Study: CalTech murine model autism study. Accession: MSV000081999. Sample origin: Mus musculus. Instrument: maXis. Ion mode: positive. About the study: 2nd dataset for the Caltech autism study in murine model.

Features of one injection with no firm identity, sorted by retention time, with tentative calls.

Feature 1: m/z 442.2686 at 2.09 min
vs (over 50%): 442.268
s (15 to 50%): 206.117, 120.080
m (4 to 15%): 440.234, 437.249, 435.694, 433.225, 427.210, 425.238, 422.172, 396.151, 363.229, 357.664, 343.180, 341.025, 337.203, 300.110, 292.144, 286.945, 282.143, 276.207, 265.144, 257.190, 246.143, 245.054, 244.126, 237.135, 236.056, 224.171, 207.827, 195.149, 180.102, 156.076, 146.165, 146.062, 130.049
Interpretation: Tentative composition C25H36N3O4+. This scan alone may not settle the call.
Chance of each structure for C25H35N3O4 [M+H]+: 0.08 NCCCCN(CCCNC(=O)CCc1ccc(O)cc1)C(=O)CCc1ccc(O)cc1 (in silico); 0.03 O=C(CCc1ccc(O)cc1)NCCCCNCCCNC(=O)CCc1ccc(O)cc1 (in silico); 0.89 something else
Peak formulas, by exact mass: m/z 120.080 C8H10N+; m/z 130.049 C5H8NO3+; m/z 146.165 C7H20N3+; m/z 156.076 C6H10N3O2+; m/z 180.102 C10H14NO2+; m/z 195.149 C11H19N2O+; m/z 206.117 C12H16NO2+; m/z 245.054 C12H9N2O4+; m/z 246.143 C10H20N3O4+; m/z 257.190 C18H25O+; m/z 265.144 C15H21O4+; m/z 276.207 C16H26N3O+; m/z 282.143 C13H20N3O4+; m/z 343.180 C23H23N2O+; m/z 442.268 C25H36N3O4+ precursor

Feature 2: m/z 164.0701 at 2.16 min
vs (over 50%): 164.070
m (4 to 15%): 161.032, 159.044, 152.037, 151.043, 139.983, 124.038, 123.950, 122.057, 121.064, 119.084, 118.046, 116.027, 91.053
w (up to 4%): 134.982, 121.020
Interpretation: C9H10NO2+; most likely C9H9NO2 as [M+H]+. No structure assigned.

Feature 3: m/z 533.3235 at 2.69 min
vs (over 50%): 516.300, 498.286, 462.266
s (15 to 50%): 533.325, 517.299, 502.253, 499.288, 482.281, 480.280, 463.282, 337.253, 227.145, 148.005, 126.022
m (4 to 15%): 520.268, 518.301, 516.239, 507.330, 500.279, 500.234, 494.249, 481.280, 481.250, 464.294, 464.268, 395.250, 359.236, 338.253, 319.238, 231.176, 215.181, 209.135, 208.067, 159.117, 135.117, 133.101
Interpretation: Likely Taurocholic acid, CC(CCC(=O)NCCS(=O)(=O)O)C1CCC2C3C(O)CC4CC(O)CCC4(C)C3CC(O)C12C or a close isomer (C26H45NO7S, [M+NH4]+). Likely class: Steroids and steroid derivatives.
Chance of each structure for C26H45NO7S [M+NH4]+: 0.20 Taurocholic acid, CC(CCC(=O)NCCS(=O)(=O)O)C1CCC2C3C(O)CC4CC(O)CCC4(C)C3CC(O)C12C; 0.09 CC(CCC(=O)NCCS(=O)(=O)O)C1CCC2C3(O)CCC4CC(O)CCC4(C)C3CC(O)C12C; 0.05 CC(CCC(=O)NCCS(=O)(=O)O)C1CCC2C3C(O)CC4CC(O)CCC4(C)C3(O)CCC12C; 0.05 CC1CC(O)CC2CC(O)C3C(CC(O)C4(C)C(C(C)CCC(=O)NCCS(=O)(=O)O)CCC34)C12; 0.04 CC(CCC(=O)NCCS(=O)(=O)O)C1C(O)CC2C3C(O)CC4CC(O)CCC4(C)C3CCC21C; 0.57 something else
Peak formulas, by exact mass: m/z 126.022 C2H8NO3S+; m/z 133.101 C10H13+; m/z 135.117 C10H15+; m/z 148.005 C4H6NO3S+; m/z 159.117 C12H15+; m/z 209.135 C13H21S+; m/z 227.145 C13H23OS+; m/z 231.176 C13H27OS+; m/z 338.253 C16H36NO6+; m/z 359.236 C18H35N2O3S+; m/z 395.250 C21H35N2O5+; m/z 462.266 C26H40NO4S+; m/z 463.282 C22H43N2O6S+; m/z 480.280 C26H42NO5S+; m/z 498.286 C26H44NO6S+; m/z 516.300 C26H46NO7S+; m/z 533.325 C26H49N2O7S+ precursor

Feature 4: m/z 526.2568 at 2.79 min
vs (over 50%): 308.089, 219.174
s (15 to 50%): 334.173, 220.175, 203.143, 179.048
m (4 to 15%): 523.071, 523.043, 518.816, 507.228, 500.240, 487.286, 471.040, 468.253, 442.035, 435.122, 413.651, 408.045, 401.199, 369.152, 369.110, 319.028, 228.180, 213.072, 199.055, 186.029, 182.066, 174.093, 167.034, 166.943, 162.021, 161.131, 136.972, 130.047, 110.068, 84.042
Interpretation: Tentative composition C25H40N3O7S+.
Peak formulas, by exact mass: m/z 136.972 C2HO7+; m/z 161.131 C12H17+; m/z 167.034 C8H7O4+; m/z 174.093 C8H16NOS+; m/z 182.066 C5H12NO6+; m/z 203.143 C14H19O+; m/z 219.174 C15H23O+; m/z 369.110 C16H21N2O6S+; m/z 369.152 C22H25O3S+; m/z 401.199 C20H33O6S+; m/z 468.253 C23H38N3O5S+; m/z 500.240 C23H38N3O7S+

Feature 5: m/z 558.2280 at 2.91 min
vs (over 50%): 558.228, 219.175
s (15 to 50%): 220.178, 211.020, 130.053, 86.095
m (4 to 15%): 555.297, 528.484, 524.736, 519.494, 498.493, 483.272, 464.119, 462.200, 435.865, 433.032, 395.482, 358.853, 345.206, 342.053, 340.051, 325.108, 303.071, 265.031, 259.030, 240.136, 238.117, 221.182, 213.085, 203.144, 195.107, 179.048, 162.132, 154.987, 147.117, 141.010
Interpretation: C25H40N3O7S2+; most likely C25H39N3O7S2 as [M+H]+. No structure assigned. This scan alone may not settle the call.
Chance of each structure for C25H39N3O7S2 [M+H]+: 0.16 CC(C)(C)c1cc(CSSCC(NC(=O)CCC(N)C(=O)O)C(=O)NCC(=O)O)cc(C(C)(C)C)c1O (in silico); 0.84 something else
Peak formulas, by exact mass: m/z 86.095 C5H12N+; m/z 147.117 C11H15+; m/z 213.085 C9H13N2O4+; m/z 219.175 C15H23O+; m/z 238.117 C11H16N3O3+; m/z 303.071 C13H19O4S2+; m/z 325.108 C16H21O5S+; m/z 340.051 C11H18NO7S2+; m/z 558.228 C25H40N3O7S2+ precursor

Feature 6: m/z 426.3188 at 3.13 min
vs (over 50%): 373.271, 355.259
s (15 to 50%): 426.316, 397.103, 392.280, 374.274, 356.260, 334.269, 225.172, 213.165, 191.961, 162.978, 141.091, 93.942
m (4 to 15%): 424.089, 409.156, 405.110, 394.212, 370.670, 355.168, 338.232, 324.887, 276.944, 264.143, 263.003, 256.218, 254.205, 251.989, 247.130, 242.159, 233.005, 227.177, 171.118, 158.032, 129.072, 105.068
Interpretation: Tentative composition C24H44NO5+. Likely class: Steroids and steroid derivatives.
Peak formulas, by exact mass: m/z 105.068 C8H9+; m/z 141.091 C8H13O2+; m/z 213.165 C16H21+; m/z 227.177 C17H23+; m/z 338.232 C19H32NO4+; m/z 355.259 C24H35O2+; m/z 373.271 C24H37O3+; m/z 392.280 C23H38NO4+; m/z 426.316 C24H44NO5+ precursor

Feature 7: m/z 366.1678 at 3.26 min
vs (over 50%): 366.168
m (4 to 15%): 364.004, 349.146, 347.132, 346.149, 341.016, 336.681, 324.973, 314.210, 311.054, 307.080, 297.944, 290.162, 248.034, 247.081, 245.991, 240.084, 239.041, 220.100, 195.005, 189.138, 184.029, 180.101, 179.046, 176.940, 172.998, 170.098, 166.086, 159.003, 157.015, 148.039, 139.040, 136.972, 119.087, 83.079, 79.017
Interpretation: Tentative composition C20H25NNaO4+. Another ion of the same compound would help confirm this.

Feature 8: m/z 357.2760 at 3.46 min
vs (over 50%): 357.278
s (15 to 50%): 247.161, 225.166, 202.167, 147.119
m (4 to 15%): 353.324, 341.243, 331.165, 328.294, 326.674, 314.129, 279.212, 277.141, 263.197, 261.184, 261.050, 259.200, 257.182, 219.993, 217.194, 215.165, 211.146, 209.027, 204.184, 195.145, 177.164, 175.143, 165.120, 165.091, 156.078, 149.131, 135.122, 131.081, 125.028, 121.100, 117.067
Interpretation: Tentative composition C24H37O2+. This scan alone may not settle the call. Much of the strong signal is not assigned to this ion.

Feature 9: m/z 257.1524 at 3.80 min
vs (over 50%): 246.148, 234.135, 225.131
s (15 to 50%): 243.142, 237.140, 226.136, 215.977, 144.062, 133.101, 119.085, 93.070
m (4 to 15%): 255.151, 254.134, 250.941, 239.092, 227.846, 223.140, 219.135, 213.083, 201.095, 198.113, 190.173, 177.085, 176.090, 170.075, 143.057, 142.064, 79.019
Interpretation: By mass alone: 133.101 C10H13+, 119.085 C9H11+, 93.070 C7H9+. Formula: undetermined. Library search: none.

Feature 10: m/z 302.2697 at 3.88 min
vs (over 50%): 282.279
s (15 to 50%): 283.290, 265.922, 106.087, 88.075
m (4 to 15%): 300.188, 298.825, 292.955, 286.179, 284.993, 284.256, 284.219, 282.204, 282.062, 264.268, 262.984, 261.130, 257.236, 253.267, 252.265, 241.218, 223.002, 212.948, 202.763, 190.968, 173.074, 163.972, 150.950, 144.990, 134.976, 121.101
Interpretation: Tentative composition C17H36NO3+. Much of the strong signal is not assigned to this ion.

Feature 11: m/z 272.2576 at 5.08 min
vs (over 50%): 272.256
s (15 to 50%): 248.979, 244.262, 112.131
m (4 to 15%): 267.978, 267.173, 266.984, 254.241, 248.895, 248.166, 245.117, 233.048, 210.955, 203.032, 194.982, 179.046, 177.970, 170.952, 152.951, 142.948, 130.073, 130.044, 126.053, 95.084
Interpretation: Tentative composition C16H34NO2+.

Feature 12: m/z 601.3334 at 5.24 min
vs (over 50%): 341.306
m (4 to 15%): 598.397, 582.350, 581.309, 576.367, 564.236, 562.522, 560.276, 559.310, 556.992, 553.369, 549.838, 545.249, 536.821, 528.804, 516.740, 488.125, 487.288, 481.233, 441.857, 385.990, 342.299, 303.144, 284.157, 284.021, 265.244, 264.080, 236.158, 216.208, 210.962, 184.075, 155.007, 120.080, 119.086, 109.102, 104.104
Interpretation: Tentatively the lipid LPI 18:0 (C27H53O12P, [M+H]+).
Peak formulas, by exact mass: m/z 109.102 C8H13+; m/z 119.086 C9H11+; m/z 210.962 C4H4O8P+; m/z 303.144 C14H23O7+; m/z 341.306 C21H41O3+; m/z 487.288 C25H43O9+

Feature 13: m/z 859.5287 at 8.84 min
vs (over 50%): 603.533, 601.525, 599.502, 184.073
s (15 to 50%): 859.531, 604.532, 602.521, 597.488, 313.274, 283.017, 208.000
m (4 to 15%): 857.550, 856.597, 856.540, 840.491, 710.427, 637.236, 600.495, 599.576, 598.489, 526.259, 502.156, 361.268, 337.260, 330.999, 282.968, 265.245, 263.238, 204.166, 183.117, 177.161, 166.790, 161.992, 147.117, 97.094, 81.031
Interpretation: By mass alone: 147.117 C11H15+. Formula: undetermined. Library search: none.

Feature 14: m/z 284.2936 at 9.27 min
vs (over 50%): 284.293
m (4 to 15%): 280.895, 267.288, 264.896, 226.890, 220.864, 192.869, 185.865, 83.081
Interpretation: Tentative composition C18H38NO+.

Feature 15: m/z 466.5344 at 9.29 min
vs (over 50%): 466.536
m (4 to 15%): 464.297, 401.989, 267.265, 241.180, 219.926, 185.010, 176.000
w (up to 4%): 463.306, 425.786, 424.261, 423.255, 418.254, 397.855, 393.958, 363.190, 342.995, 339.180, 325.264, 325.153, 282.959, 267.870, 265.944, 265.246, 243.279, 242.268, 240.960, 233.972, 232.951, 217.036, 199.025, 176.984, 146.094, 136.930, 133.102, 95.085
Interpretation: Tentative composition C32H68N+.
